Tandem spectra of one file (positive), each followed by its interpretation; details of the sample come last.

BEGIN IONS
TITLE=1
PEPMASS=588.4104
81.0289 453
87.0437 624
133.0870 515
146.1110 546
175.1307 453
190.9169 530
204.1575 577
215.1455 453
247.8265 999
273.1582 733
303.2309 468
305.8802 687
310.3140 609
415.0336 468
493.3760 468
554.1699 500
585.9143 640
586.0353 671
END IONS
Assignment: Best ion formula, uncertain: C31H58NO9+. tR 549 s.

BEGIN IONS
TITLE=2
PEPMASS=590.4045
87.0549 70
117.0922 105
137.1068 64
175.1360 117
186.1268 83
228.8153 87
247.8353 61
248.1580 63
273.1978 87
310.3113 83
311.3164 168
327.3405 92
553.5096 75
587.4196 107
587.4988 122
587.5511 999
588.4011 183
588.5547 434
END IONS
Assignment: Low-mass fragments fit 137.1068 C8H13N2+, 87.0549 C3H7N2O+. tR 551 s.

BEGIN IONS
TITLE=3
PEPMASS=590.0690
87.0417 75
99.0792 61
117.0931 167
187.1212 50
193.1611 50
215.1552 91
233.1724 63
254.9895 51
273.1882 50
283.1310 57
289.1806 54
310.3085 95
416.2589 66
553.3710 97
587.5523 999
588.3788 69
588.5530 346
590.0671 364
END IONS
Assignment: Reads as inorganic or metal-containing ion. A better scan would help confirm this. (p = 0.77). tR 552 s.

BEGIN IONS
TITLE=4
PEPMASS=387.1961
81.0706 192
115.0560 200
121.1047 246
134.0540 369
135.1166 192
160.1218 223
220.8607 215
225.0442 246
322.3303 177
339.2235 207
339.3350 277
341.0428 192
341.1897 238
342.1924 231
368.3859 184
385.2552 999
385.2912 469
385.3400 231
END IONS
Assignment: Precursor loses CH2O2 to 341.1897. Low-mass fragments fit 135.1166 C10H15+, 81.0706 C6H9+. tR 552 s.

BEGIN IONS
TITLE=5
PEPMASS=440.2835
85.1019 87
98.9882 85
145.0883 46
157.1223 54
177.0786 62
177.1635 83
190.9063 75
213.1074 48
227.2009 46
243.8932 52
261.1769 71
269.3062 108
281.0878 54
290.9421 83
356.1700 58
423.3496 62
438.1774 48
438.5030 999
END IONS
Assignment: Low-mass fragments fit 157.1223 C9H17O2+, 85.1019 C6H13+. tR 563 s.

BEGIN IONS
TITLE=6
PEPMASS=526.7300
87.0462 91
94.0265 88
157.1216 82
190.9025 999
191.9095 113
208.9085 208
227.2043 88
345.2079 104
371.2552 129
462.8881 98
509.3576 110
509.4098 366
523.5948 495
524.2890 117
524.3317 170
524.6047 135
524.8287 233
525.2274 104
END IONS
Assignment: Reads as inorganic or metal-containing ion. A better scan would help confirm this. (p = 0.55). tR 563 s.

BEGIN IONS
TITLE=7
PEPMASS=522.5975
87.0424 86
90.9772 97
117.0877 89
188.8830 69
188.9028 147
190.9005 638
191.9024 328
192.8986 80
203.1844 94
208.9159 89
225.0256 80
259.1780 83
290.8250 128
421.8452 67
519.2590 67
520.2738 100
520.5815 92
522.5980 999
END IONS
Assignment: Best ion formula, uncertain: C36H76N+. Some main peaks are unassigned, so the spectrum may be mixed. tR 571 s.

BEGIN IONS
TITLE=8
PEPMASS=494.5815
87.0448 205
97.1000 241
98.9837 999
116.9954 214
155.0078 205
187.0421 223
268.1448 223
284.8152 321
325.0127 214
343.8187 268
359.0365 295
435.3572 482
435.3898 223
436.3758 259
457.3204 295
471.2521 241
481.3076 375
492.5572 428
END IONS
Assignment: Low-mass fragments fit 97.1000 C7H13+, 87.0448 C4H7O2+. tR 573 s.

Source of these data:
Organism: Homo sapiens
MS platform: maXis
Study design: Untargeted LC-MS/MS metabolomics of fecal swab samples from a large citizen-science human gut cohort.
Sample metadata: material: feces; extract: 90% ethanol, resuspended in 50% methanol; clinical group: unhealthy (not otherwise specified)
Dataset: AmericanGut3K dataset
MassIVE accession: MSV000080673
